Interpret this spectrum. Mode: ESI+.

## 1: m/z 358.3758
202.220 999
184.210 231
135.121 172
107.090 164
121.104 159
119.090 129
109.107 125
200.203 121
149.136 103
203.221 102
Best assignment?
No formula scored well. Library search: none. RT 287 s.

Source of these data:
Organism or sample type: Mus musculus
Mass spectrometer: impact
Study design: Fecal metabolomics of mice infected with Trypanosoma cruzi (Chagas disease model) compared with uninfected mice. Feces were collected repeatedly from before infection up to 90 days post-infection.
Run details: extract: 50% methanol; infection phase: post; health: Chagas disease (infected); method: LC-MS C18 positive ESI, maXis Impact; time: day 90 post-infection; material: feces; treatment: Trypanosoma cruzi infection (CL+Luc); latitude and longitude as deposited: 32.84 N, 117.26 W
MassIVE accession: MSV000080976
